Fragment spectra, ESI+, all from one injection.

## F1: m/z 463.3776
mz 55.0545 intensity 7 (C4H7+), mz 67.0543 intensity 7 (C5H7+), mz 69.0699 intensity 9 (C5H9+), mz 81.0699 intensity 15 (C6H9+), mz 93.0699 intensity 5 (C7H9+), mz 95.0856 intensity 13 (C7H11+), mz 109.1012 intensity 7 (C8H13+), mz 137.0967 intensity 7 (C9H13O+)
mz 149.0963 intensity 28 (C10H13O+), mz 151.0754 intensity 8 (C9H11O2+), mz 164.0835 intensity 4, mz 165.0548 intensity 100 (C9H9O3+), mz 165.0912 intensity 85 (C10H13O2+), mz 166.0947 intensity 6, mz 205.1222 intensity 8 (C13H17O2+), mz 292.2990 intensity 5
mz 427.3564 intensity 5 (C29H47O2+ (loss of 2 H2O)), mz 445.3322 intensity 14
Result: Tentative composition C29H51O4+. Another ion of the same compound would help confirm this. (p = 0.70). It comes off at 480 s.

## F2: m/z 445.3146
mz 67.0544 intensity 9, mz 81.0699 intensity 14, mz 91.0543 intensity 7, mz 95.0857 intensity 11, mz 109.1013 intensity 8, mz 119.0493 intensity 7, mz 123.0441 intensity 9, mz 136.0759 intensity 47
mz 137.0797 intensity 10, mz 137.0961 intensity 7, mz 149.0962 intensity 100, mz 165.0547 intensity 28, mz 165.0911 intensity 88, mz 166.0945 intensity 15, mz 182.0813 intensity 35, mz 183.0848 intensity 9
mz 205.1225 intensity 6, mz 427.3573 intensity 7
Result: [M+H]+ of FA 18:2 amide of tyrosine, C27H41NO4. The selected precursor is its M+1 isotope peak. (p = 0.90). It comes off at 484 s.

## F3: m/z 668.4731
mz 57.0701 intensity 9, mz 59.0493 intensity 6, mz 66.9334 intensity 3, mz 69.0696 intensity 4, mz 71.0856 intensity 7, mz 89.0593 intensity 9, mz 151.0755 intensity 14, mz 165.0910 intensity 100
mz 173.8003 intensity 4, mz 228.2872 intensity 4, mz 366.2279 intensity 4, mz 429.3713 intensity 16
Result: Ranked ion formulas (unconfirmed): C37H66NO9+ (score 0.75, explains 85%). Under C37H66NO9+: fragment formulas: 429.3713 C29H49O2+, 366.2279 C20H32NO5+, 165.0910 C10H13O2+, 151.0755 C9H11O2+, 71.0856 C5H11+, 69.0696 C5H9+, 59.0493 C3H7O+, 57.0701 C4H9+. It comes off at 497 s.

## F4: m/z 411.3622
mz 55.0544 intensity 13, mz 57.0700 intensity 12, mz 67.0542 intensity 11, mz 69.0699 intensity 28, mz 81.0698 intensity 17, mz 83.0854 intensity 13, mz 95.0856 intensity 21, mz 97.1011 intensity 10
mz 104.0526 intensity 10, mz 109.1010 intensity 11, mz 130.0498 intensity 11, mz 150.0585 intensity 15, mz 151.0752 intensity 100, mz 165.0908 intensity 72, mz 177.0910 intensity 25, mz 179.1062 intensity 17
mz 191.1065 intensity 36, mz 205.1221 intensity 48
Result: By mass alone: 130.0498 C5H8NO3+, 109.1010 C8H13+, 97.1011 C7H13+, 95.0856 C7H11+, 83.0854 C6H11+, 81.0698 C6H9+, 69.0699 C5H9+, 67.0542 C5H7+, 57.0700 C4H9+, 55.0544 C4H7+. It comes off at 514 s.

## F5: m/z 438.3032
mz 56.0497 intensity 46 (C3H6N+), mz 61.0108 intensity 18 (C2H5S+), mz 67.0543 intensity 12 (C5H7+), mz 71.0853 intensity 5 (C5H11+), mz 79.0541 intensity 9 (C6H7+), mz 81.0697 intensity 11 (C6H9+), mz 93.0698 intensity 10 (C7H9+), mz 95.0856 intensity 9 (C7H11+)
mz 102.0548 intensity 7 (C4H8NO2+), mz 104.0527 intensity 79 (C4H10NS+), mz 105.0699 intensity 6 (C8H9+), mz 107.0855 intensity 7 (C8H11+), mz 112.9999 intensity 8, mz 121.1011 intensity 11 (C9H13+), mz 133.0317 intensity 47 (C5H9O2S+), mz 150.0583 intensity 100 (C5H12NO2S+)
mz 289.2536 intensity 5 (C20H33O+ (loss of C5H11NO2S)), mz 390.3005 intensity 13 (C24H40NO3+ (loss of CH4S))
Result: Probably FA 20:3 amide of methionine, C25H43NO3S, as [M+H]+. (p = 0.71). It comes off at 518 s.

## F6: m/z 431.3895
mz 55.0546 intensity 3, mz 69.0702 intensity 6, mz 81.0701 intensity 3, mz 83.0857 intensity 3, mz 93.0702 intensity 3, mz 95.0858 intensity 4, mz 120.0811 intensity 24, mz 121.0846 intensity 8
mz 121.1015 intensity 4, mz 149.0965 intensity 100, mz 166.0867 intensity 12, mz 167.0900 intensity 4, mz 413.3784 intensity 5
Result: Ranked ion formulas (unconfirmed): C29H51O2+ (score 0.89, explains 72%). Under C29H51O2+: fragment formulas: 413.3784 C29H49O+, 149.0965 C10H13O+, 121.1015 C9H13+, 95.0858 C7H11+, 69.0702 C5H9+. It comes off at 542 s.

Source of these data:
Species: Mus musculus
Mass spectrometer: Q Exactive
Study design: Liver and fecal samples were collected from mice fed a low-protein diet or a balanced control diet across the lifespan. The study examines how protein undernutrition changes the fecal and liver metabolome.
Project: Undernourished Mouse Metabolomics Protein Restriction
